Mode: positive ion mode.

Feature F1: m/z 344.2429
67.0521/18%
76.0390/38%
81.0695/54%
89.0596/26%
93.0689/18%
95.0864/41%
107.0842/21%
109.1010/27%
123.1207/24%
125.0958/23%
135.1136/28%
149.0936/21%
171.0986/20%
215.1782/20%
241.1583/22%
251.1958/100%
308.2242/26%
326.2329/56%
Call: Ion formula C18H34NO5+; adduct and structure open. Collision energy 4.

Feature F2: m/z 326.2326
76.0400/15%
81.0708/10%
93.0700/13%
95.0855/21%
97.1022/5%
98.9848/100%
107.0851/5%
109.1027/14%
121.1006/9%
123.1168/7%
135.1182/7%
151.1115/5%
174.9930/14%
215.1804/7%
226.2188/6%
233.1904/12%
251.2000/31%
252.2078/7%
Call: Ion formula probably C18H32NO4+. Collision energy 4.

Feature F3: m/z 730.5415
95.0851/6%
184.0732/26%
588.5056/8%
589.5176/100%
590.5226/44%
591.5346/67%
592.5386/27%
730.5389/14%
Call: Ion formula C40H77NO8P+; adduct and structure open. Likely class: Glycerophospholipids. (p = 0.99). Collision energy 4.
Assigned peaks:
  m/z 95.0851 C7H11+
  m/z 184.0732 C5H15NO4P+
  m/z 591.5346 C38H71O4+ (loss of C2H6NO4P)
  m/z 730.5389 C40H77NO8P+ precursor

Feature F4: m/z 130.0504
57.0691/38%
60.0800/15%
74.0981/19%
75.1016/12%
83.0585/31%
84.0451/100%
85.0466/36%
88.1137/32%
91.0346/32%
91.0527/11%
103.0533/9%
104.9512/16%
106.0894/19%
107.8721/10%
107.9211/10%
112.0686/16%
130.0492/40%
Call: Ion formula C5H8NO3+; adduct and structure open. Collision energy 4.

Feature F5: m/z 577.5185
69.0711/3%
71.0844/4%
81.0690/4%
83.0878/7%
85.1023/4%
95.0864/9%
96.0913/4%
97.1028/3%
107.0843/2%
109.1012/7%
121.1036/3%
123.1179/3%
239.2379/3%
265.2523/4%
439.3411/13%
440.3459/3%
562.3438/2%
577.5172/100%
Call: Ion formula probably C37H69O4+. Collision energy 4.

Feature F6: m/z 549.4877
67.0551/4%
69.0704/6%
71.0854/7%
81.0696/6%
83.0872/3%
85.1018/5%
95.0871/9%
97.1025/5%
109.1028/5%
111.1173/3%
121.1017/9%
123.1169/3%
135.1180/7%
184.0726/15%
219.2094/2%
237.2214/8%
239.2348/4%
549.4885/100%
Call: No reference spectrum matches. No confident formula. Small ions: 123.1169 C9H15+, 121.1017 C9H13+, 111.1173 C8H15+, 85.1018 C6H13+, 81.0696 C6H9+, 71.0854 C5H11+, 69.0704 C5H9+, 67.0551 C5H7+. Collision energy 4.

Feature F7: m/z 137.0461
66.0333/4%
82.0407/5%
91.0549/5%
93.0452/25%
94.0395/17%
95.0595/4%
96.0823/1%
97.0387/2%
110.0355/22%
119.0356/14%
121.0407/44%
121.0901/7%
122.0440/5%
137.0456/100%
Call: Likely formula C5H4N4O ([M+H]+, ion C5H5N4O+). Collision energy 4.

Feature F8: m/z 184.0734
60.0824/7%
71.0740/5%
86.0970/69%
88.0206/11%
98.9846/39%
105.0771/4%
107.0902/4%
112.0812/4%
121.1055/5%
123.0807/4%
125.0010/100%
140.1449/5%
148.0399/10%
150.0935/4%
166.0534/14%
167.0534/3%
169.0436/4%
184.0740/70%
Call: Ion formula C5H15NO4P+; adduct and structure open. A better scan would help confirm this. (p = 0.97). Collision energy 4.
Assigned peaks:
  m/z 86.0970 C5H12N+ (loss of H3PO4)
  m/z 98.9846 H4O4P+ (loss of C5H11N)
  m/z 125.0010 C2H6O4P+ (loss of C3H9N)
  m/z 184.0740 C5H15NO4P+ precursor

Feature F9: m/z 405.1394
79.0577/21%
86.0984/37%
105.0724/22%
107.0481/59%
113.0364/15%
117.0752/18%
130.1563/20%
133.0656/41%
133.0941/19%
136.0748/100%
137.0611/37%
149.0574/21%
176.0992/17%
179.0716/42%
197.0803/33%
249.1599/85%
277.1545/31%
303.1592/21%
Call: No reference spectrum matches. No confident formula. Collision energy 4.

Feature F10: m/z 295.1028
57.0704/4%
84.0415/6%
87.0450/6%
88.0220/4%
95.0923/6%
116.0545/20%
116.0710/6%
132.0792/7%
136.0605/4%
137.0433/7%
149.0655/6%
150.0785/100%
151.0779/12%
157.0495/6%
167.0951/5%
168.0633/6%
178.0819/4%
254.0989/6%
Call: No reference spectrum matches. No confident formula. Small ions: 116.0710 C5H10NO2+, 87.0450 C4H7O2+. Collision energy 4.

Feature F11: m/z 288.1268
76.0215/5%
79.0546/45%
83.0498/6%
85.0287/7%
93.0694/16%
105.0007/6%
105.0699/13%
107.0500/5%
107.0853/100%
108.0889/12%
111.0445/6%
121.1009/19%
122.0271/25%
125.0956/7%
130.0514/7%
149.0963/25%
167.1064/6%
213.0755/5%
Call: Likely formula C13H21NO4S ([M+H]+, ion C13H22NO4S+). (p = 0.82). Collision energy 4.
Assigned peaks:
  m/z 76.0215 C2H6NS+
  m/z 79.0546 C6H7+
  m/z 83.0498 C5H7O+
  m/z 85.0287 C4H5O2+
  m/z 93.0694 C7H9+ (loss of C6H13NO4S)
  m/z 105.0007 C3H5O2S+ (loss of C10H17NO2)
  m/z 105.0699 C8H9+ (loss of C5H13NO4S)
  m/z 107.0500 C7H7O+ (loss of C6H15NO3S)
  m/z 107.0853 C8H11+ (loss of C5H11NO4S)
  m/z 111.0445 C6H7O2+ (loss of C7H15NO2S)
  m/z 121.1009 C9H13+ (loss of C4H9NO4S)
  m/z 122.0271 C3H8NO2S+ (loss of C10H14O2)
  m/z 125.0956 C8H13O+ (loss of C5H9NO3S)
  m/z 149.0963 C10H13O+ (loss of C3H9NO3S)
  m/z 167.1064 C10H15O2+ (loss of C3H7NO2S)

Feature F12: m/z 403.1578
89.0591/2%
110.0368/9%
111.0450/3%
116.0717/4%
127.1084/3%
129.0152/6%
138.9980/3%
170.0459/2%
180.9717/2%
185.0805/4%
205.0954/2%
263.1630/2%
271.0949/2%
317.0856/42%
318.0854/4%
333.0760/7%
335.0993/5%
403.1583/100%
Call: Ion formula probably C16H28NaO10+. (p = 0.59). Collision energy 4.
Assigned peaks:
  m/z 89.0591 C4H9O2+
  m/z 110.0368 C6H6O2+•
  m/z 111.0450 C6H7O2+
  m/z 129.0152 C3H6NaO4+
  m/z 185.0805 C9H13O4+
  m/z 263.1630 C14H24NaO3+ (loss of C2H4O7)
  m/z 317.0856 C11H18NaO9+ (loss of C5H10O)
  m/z 403.1583 C16H28NaO10+ precursor

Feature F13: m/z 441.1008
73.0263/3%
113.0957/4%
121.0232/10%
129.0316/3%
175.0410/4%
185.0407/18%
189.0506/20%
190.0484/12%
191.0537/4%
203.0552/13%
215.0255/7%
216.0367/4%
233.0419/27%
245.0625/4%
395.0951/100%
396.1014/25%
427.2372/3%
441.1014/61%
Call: Likely formula C17H22O12 ([M+Na]+, ion C17H22NaO12+). A better scan would help confirm this. (p = 0.76). Collision energy 4.
Assigned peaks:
  m/z 203.0552 C8H11O6+
  m/z 233.0419 C10H10NaO5+
  m/z 395.0951 C16H20NaO10+ (loss of CH2O2)
  m/z 441.1014 C17H22NaO12+ precursor

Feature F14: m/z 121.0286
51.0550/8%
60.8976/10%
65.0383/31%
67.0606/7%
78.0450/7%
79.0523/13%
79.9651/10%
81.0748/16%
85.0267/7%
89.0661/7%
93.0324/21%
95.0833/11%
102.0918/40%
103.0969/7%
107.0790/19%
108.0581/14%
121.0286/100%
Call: Ion formula probably C7H5O2+. Collision energy 4.

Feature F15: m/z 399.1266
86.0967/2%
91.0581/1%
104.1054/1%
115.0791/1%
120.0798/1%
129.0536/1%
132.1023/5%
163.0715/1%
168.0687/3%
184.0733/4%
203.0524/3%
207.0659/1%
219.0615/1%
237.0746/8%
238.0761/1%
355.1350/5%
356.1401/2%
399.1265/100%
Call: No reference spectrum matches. No confident formula. Precursor loses C6H10O5 to 237.0746. Small ions: 132.1023 C6H14NO2+, 86.0967 C5H12N+. Collision energy 4.
